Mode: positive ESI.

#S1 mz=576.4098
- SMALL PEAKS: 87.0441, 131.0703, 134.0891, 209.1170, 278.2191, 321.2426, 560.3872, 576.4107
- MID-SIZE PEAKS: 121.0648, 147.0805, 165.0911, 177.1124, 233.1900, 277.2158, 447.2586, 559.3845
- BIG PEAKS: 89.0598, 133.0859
Tentatively Anapoe-X-114, CC(C)(C)CC(C)(C)c1ccc(OCCOCCOCCOCCOCCOCCOCCOCCO)cc1 (C30H54O9, [M+NH4]+). Confidence 0.52. Retention time: 622 s.
Structure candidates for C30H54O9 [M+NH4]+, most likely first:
Anapoe-X-114, CC(C)(C)CC(C)(C)c1ccc(OCCOCCOCCOCCOCCOCCOCCOCCO)cc1, p=52%
CCCCCCCCc1ccc(OCCOCCOCCOCCOCCOCCOCCOCCO)cc1, p=11%
other, p=37%
Peak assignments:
87.0441: C4H7O2+
89.0598: C4H9O2+
121.0648: C8H9O+
131.0703: C6H11O3+
133.0859: C6H13O3+
147.0805: C10H11O+
165.0911: C10H13O2+
177.1124: C8H17O4+
209.1170: C12H17O3+
233.1900: C16H25O+
277.2158: C18H29O2+
447.2586: C22H39O9+
559.3845: C30H55O9+ (loss of NH3)
576.4107: precursor

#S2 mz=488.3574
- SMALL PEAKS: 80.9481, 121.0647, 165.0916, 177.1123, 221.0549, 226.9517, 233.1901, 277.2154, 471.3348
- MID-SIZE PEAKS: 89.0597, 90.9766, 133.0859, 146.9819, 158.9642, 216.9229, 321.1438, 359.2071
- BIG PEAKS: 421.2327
Ion formula C26H50NO7+; adduct and structure open. Much of the strong signal is not assigned to this ion. Retention time: 625 s.

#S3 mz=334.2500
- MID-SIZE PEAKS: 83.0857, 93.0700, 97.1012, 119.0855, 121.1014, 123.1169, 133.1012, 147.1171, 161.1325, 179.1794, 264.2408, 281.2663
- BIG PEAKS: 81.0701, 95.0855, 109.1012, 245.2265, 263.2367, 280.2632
Small ions: 161.1325 C12H17+, 147.1171 C11H15+, 133.1012 C10H13+, 123.1169 C9H15+, 121.1014 C9H13+, 119.0855 C9H11+, 109.1012 C8H13+, 97.1012 C7H13+, 95.0855 C7H11+, 93.0700 C7H9+, 83.0857 C6H11+, 81.0701 C6H9+. Retention time: 627 s.

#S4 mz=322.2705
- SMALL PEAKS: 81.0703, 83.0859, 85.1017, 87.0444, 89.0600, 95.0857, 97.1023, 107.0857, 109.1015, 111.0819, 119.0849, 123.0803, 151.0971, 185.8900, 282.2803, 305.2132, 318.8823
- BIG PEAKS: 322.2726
Small ions: 119.0849 C9H11+, 109.1015 C8H13+, 107.0857 C8H11+, 95.0857 C7H11+, 89.0600 C4H9O2+, 87.0444 C4H7O2+, 85.1017 C6H13+, 83.0859 C6H11+, 81.0703 C6H9+. Retention time: 622 s.

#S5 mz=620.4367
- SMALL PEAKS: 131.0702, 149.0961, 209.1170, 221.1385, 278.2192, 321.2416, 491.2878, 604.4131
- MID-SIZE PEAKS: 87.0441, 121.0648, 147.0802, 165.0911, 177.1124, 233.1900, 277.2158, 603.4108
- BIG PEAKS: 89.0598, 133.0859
Tentatively Igepal CA, CC(C)(C)CC(C)(C)c1ccc(OCCOCCOCCOCCOCCOCCOCCOCCOCCO)cc1 (C32H58O10, [M+NH4]+). Likely class: Benzene and substituted derivatives. Confidence 0.56. Retention time: 621 s.
Structure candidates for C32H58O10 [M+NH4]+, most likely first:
Igepal CA, CC(C)(C)CC(C)(C)c1ccc(OCCOCCOCCOCCOCCOCCOCCOCCOCCO)cc1, p=56%
CCCCCCCCc1ccc(OCCOCCOCCOCCOCCOCCOCCOCCOCCO)cc1, p=13%
other, p=31%
Peak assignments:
87.0441: C4H7O2+
89.0598: C4H9O2+
121.0648: C8H9O+
131.0702: C6H11O3+
133.0859: C6H13O3+
147.0802: C10H11O+
149.0961: C10H13O+
165.0911: C10H13O2+
177.1124: C8H17O4+
209.1170: C12H17O3+
221.1385: C10H21O5+
233.1900: C16H25O+
277.2158: C18H29O2+
321.2416: C20H33O3+
603.4108: C32H59O10+ (loss of NH3)

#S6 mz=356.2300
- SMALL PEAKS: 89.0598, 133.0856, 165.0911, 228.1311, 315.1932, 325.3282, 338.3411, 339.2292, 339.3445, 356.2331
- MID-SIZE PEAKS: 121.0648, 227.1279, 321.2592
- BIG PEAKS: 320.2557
Small ions: 121.0648 C8H9O+, 89.0598 C4H9O2+. Retention time: 627 s.

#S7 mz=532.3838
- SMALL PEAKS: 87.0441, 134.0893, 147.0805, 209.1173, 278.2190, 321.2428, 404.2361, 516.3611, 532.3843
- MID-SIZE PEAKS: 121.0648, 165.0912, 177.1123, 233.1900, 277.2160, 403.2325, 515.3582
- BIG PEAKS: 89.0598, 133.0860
[M+NH4]+ of C28H50O8, probably CC(C)(C)CC(C)(C)c1ccc(OCCOCCOCCOCCOCCOCCOCCO)cc1. Likely class: Benzene and substituted derivatives. Confidence 0.76. Retention time: 623 s.
Structure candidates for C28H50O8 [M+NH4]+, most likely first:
CC(C)(C)CC(C)(C)c1ccc(OCCOCCOCCOCCOCCOCCOCCO)cc1, p=76%
other, p=24%
Peak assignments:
87.0441: C4H7O2+
121.0648: C8H9O+
147.0805: C10H11O+
165.0912: C10H13O2+
209.1173: C12H17O3+
233.1900: C16H25O+ from *CCOc1ccc(C(C)(C)CC(C)(C)C)cc1
277.2160: C18H29O2+ from *CCOCCOc1ccc(C(C)(C)CC(C)(C)C)cc1
403.2325: C20H35O8+ from *c1ccc(OCCOCCOCCOCCOCCOCCOCCO)cc1
515.3582: C28H51O8+ (loss of NH3)
532.3843: precursor

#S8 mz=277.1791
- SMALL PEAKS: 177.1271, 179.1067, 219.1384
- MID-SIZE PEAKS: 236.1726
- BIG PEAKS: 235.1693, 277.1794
C17H25O3+; most likely C17H24O3 as [M+H]+. No structure assigned. Confidence 0.73. Retention time: 626 s.
Structure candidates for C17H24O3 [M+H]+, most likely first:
(3,6-ditert-butyl-2-formylphenyl) acetate, CC(=O)Oc1c(C(C)(C)C)ccc(C(C)(C)C)c1C=O, p=9%
(2,6-ditert-butyl-4-formylphenyl) acetate, CC(=O)Oc1c(C(C)(C)C)cc(C=O)cc1C(C)(C)C, p=4%
CC(=O)OC=C1C=C(C(C)(C)C)C(=O)C(C(C)(C)C)=C1, p=3%
other, p=84%
Peak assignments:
179.1067: C11H15O2+ (loss of C6H10O)
235.1693: C15H23O2+ (loss of C2H2O)
277.1794: precursor

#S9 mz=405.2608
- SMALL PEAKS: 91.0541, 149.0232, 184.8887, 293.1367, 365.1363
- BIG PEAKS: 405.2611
Ion formula probably C22H38NaO5+. A better scan would help confirm this. Retention time: 626 s.

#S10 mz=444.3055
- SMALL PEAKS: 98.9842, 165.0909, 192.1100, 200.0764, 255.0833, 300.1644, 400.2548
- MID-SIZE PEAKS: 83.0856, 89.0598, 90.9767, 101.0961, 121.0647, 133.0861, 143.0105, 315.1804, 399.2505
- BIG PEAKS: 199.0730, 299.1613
Ion formula probably C20H47NO7P+. Confidence 0.85. Retention time: 628 s.
Peak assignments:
83.0856: C6H11+
89.0598: C4H9O2+
98.9842: H4O4P+
101.0961: C6H13O+
121.0647: C8H9O+
133.0861: C6H13O3+
143.0105: C2H8O5P+
165.0909: C10H13O2+
199.0730: C6H16O5P+
299.1613: C12H28O6P+
399.2505: C18H40O7P+ (loss of C2H7N)

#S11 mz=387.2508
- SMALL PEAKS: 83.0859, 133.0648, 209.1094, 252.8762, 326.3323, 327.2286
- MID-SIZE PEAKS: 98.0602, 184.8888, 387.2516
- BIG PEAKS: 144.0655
Ion formula C22H36NaO4+; adduct and structure open. A better scan would help confirm this. Much of the strong signal is not assigned to this ion. Retention time: 623 s.

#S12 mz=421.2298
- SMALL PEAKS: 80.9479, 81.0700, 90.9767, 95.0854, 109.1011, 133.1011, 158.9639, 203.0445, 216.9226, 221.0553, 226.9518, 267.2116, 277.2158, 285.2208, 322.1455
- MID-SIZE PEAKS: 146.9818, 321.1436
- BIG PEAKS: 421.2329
[M+Na]+ of C18H39O7P, probably Tri(butoxyethyl)phosphate, CCCCOCCOP(=O)(OCCOCCCC)OCCOCCCC. A better scan would help confirm this. Confidence 0.72. Retention time: 632 s.
Structure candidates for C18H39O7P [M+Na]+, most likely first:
Tri(butoxyethyl)phosphate, CCCCOCCOP(=O)(OCCOCCCC)OCCOCCCC, p=72%
tris[2-(2-methylpropoxy)ethyl] phosphate, CC(C)COCCOP(=O)(OCCOCC(C)C)OCCOCC(C)C, p=5%
tris(6-hydroxyhexyl) phosphate, O=P(OCCCCCCO)(OCCCCCCO)OCCCCCCO, p=4%
other, p=19%
Peak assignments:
81.0700: C6H9+
95.0854: C7H11+
109.1011: C8H13+
133.1011: C10H13+
146.9818: C2H5NaO4P+
203.0445: C6H13NaO4P+
221.0553: C6H15NaO5P+
321.1436: C12H27NaO6P+
421.2329: precursor

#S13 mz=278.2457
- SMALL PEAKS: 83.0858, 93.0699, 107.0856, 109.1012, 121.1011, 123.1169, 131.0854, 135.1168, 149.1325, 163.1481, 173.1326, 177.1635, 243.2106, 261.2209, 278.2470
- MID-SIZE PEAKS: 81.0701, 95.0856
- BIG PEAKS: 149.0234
Ion formula probably C18H32NO+. Much of the strong signal is not assigned to this ion. Retention time: 632 s.

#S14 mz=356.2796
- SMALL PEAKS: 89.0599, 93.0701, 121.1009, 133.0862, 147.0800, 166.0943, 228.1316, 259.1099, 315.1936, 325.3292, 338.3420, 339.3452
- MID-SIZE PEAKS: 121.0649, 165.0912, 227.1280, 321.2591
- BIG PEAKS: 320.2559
Ion formula probably C20H38NO4+. A better scan would help confirm this. Retention time: 626 s.

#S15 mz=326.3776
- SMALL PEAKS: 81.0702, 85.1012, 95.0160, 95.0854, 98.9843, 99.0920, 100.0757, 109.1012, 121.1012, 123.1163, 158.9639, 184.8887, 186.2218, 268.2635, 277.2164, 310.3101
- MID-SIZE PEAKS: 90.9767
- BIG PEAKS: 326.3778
Ion formula probably C22H48N+. This spectrum alone may not be enough to confirm it. Retention time: 630 s.

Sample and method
Source given for the study: environmental samples
Instrument: Q Exactive
Preparation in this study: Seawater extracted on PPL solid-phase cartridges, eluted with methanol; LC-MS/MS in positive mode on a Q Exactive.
This injection: extract: PPL solid-phase extraction; material: seawater dissolved organic matter; method: positive mode
Data set: Marine DOM Hawaii K-Bay Survey
Keywords: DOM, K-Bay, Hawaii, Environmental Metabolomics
